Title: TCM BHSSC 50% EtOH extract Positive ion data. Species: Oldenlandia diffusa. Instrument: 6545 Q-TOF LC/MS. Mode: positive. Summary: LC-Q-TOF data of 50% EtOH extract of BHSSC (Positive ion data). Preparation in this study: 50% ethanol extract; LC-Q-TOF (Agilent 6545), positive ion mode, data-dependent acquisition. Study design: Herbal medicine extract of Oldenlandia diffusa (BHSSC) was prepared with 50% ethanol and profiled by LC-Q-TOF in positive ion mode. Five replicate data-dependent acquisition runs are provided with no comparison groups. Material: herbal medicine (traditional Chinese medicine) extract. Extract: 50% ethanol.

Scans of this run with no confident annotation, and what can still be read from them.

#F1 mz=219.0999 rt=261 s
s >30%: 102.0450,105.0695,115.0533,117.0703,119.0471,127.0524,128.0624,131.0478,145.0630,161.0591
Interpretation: Ion formula probably C13H15O3+. (p = 0.53).
Fragment ions: 161.0591 = C10H9O2+; 145.0630 = C10H9O+; 131.0478 = C9H7O+; 127.0524 = C10H7+; 117.0703 = C9H9+; 115.0533 = C9H7+; 105.0695 = C8H9+
Chance of each structure for C13H14O3 [M+H]+: 3-naphthalen-1-yloxypropane-1,2-diol, OCC(O)COc1cccc2ccccc12: 0.12; other: 0.88

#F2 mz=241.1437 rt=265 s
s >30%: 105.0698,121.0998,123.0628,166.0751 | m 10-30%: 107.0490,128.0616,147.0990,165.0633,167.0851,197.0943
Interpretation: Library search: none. No formula scored well. By mass alone: 105.0698 C8H9+.

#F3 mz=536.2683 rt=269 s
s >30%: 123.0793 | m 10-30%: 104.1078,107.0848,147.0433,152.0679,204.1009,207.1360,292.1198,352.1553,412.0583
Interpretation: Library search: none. No formula scored well. By mass alone: 104.1078 C5H14NO+.
